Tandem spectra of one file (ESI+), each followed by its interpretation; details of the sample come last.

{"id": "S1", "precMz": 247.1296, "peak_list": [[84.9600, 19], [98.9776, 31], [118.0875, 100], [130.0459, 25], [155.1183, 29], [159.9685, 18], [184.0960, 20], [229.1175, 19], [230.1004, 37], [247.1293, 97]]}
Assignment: Composition C10H19N2O5+; not identified further. This scan alone may not settle the call. Retention time: 71 s.

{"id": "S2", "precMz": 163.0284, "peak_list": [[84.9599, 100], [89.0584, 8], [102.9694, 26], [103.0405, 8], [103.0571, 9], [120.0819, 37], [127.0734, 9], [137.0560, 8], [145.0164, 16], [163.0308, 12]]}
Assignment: Best ion formula, uncertain: C11H3N2+. Possibly formed in the source. Some main peaks are unassigned, so the spectrum may be mixed. Retention time: 77 s.

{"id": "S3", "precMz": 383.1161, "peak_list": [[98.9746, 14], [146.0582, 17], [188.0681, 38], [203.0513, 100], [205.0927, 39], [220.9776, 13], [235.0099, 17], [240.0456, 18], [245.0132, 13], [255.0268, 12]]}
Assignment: Composition C12H24NaO12+; not identified further. This scan alone may not settle the call. Retention time: 53 s.

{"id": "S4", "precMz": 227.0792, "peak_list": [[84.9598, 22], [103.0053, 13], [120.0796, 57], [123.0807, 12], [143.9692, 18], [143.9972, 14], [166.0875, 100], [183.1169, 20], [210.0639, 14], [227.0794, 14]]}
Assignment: Composition C11H12N2NaO2+; not identified further. This ion alone may not settle the call. Retention time: 76 s.

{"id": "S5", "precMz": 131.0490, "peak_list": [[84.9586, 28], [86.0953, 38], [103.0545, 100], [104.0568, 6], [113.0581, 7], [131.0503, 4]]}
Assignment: Neutral losses: CO to 103.0545. Fragments with one fitting formula: 103.0545 C8H7+. Retention time: 69 s.

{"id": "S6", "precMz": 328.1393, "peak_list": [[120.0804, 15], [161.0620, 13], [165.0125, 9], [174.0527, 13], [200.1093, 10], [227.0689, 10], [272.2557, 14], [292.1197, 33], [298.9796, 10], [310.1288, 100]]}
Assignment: Best ion formula, uncertain: C15H22NO7+. Estimated probability 0.81. Retention time: 54 s.
Annotated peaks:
310.1288 C15H20NO6+ (H2O lost)
120.0804 C8H10N+

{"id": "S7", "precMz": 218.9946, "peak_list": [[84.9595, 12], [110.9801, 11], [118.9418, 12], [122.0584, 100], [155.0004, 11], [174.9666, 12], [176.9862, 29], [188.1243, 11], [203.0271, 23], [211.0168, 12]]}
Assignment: Not annotated. Retention time: 69 s.

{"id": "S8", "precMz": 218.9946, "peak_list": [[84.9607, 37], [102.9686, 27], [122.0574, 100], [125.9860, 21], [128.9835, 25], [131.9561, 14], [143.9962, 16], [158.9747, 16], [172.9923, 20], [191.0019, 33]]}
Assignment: Neutral losses: C2H4O2 to 158.9747. Retention time: 64 s.

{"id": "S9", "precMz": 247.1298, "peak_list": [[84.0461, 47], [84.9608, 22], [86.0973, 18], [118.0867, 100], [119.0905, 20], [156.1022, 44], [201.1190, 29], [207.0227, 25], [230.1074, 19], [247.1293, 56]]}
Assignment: Best ion formula, uncertain: C10H19N2O5+. This scan alone may not settle the call. Some main peaks are unassigned, so the spectrum may be mixed. Retention time: 67 s.

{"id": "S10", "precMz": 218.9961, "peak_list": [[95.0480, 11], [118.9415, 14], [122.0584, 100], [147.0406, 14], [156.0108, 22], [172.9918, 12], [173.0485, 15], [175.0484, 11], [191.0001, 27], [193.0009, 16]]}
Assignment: Neutral losses: CO to 191.0001, CH2O2 to 172.9918. Retention time: 75 s.

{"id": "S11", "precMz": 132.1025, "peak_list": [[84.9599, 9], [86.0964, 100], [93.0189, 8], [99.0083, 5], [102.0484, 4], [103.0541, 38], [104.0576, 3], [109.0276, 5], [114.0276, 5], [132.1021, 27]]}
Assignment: Tentatively Leucine, CC(C)CC(N)C(=O)O or a related isomer (C6H13NO2, [M+H]+). Estimated probability 0.60. Retention time: 67 s.
Possible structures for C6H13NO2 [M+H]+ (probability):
0.60 Leucine, CC(C)CC(N)C(=O)O
0.05 Isoleucine, CCC(C)C(N)C(=O)O
0.35 none of these
Annotated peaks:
132.1021 C6H14NO2+ (precursor)
86.0964 C5H12N+ (CH2O2 lost)

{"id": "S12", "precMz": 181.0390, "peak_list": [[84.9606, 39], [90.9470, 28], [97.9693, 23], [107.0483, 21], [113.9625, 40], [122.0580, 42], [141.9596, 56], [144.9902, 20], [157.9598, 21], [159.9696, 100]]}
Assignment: Reads as inorganic or metal-containing ion. This scan alone may not settle the call. Estimated probability 0.78. Retention time: 71 s.

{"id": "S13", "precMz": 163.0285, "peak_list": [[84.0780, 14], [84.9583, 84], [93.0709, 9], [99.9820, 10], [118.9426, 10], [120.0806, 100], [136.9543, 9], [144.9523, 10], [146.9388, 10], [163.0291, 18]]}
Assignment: Reads as inorganic or metal-containing ion. This scan alone may not settle the call. Estimated probability 0.59. Retention time: 75 s.

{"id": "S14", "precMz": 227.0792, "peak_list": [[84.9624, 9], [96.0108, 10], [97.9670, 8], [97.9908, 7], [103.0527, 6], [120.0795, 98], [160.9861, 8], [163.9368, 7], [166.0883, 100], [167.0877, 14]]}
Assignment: Composition C11H12N2NaO2+; not identified further. This ion alone may not settle the call. Some main peaks are unassigned, so the spectrum may be mixed. Retention time: 71 s.

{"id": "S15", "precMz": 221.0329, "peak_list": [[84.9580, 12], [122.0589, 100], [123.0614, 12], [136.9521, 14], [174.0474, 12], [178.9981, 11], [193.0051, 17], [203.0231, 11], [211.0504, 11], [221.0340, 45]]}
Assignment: Neutral losses: H2O to 203.0231. Retention time: 61 s.

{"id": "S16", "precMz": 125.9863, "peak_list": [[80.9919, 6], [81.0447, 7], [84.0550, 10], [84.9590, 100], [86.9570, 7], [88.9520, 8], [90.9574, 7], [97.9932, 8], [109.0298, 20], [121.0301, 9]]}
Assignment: Reads as inorganic or metal-containing ion. This scan alone may not settle the call. Estimated probability 0.78. Retention time: 49 s.

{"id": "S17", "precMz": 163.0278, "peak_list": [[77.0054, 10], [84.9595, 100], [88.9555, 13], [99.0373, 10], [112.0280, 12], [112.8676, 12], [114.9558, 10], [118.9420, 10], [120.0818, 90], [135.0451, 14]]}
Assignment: Reads as inorganic or metal-containing ion. This scan alone may not settle the call. Estimated probability 0.77. Retention time: 57 s.

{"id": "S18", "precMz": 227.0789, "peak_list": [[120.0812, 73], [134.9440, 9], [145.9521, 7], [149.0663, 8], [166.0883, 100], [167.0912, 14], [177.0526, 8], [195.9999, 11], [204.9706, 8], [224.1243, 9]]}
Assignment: Composition C11H12N2NaO2+; not identified further. This ion alone may not settle the call. Some main peaks are unassigned, so the spectrum may be mixed. Retention time: 74 s.

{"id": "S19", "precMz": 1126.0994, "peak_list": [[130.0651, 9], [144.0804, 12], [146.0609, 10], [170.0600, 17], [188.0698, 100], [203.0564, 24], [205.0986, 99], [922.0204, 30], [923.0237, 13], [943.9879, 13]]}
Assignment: Fragments with one fitting formula: 144.0804 C10H10N+, 130.0651 C9H8N+. Retention time: 57 s.

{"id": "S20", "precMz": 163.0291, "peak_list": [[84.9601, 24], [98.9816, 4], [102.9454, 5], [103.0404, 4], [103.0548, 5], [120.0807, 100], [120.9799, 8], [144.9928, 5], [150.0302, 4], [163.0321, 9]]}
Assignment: Reads as inorganic or metal-containing ion. This scan alone may not settle the call. Estimated probability 0.61. Retention time: 69 s.

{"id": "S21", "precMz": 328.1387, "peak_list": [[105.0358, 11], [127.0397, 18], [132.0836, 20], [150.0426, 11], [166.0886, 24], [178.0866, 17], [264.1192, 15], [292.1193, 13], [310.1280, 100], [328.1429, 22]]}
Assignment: Best ion formula, uncertain: C15H22NO7+. Estimated probability 0.86. Retention time: 55 s.
Annotated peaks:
328.1429 C15H22NO7+ (precursor)
310.1280 C15H20NO6+ (H2O lost)
292.1193 C15H18NO5+ (2 H2O lost)
178.0866 C10H12NO2+ (C5H10O5 lost)
127.0397 C6H7O3+

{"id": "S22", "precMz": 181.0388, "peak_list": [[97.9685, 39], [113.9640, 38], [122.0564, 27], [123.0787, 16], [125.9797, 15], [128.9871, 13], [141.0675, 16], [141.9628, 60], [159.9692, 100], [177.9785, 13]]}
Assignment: Reads as inorganic or metal-containing ion. Estimated probability 0.80. Retention time: 75 s.

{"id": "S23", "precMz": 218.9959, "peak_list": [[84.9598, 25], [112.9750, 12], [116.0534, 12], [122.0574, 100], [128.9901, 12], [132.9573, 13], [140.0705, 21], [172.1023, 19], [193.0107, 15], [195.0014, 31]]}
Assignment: Unassigned. Retention time: 62 s.

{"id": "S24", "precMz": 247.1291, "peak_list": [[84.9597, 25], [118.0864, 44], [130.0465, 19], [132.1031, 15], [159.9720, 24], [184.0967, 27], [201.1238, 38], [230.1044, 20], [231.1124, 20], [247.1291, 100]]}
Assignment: Ion C10H19N2O5+, likely [M+H]+ of C10H18N2O5; structure open. Retention time: 74 s.

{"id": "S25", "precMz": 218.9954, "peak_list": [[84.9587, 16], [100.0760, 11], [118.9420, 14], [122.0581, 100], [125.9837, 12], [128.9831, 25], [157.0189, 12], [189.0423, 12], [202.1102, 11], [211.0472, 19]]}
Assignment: Not annotated. Retention time: 65 s.

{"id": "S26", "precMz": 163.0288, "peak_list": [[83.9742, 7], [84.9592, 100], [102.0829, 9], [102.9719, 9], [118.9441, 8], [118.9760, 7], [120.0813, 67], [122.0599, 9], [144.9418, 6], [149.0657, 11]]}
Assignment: Reads as inorganic or metal-containing ion. Estimated probability 0.80. Retention time: 60 s.

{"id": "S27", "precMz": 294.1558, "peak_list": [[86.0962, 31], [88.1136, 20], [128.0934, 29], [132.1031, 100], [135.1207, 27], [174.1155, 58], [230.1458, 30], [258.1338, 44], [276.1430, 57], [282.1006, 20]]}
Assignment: Composition C12H24NO7+; not identified further. This scan alone may not settle the call. Some main peaks are unassigned, so the spectrum may be mixed. Retention time: 76 s.

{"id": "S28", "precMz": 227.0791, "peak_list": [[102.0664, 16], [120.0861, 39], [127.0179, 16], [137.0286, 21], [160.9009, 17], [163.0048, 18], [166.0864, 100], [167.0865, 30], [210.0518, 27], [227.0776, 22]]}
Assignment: Composition C11H12N2NaO2+; not identified further. This ion alone may not settle the call. Retention time: 77 s.

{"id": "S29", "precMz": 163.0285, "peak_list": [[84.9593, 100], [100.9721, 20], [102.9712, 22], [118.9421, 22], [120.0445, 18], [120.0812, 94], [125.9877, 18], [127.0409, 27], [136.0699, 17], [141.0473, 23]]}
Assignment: Best ion formula, uncertain: C11H3N2+. Possibly formed in the source. Some main peaks are unassigned, so the spectrum may be mixed. Retention time: 58 s.

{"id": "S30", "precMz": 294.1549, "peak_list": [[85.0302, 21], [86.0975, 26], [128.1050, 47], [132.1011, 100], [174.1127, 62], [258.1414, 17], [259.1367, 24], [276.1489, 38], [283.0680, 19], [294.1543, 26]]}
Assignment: Composition C12H24NO7+; not identified further. This scan alone may not settle the call. Retention time: 74 s.

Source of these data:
Sample origin: Homo sapiens
Acquired on: maXis 4G
Preparation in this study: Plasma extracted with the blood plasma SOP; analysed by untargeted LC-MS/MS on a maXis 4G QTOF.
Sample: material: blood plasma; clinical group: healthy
Project: Nobel twin study blood plasma
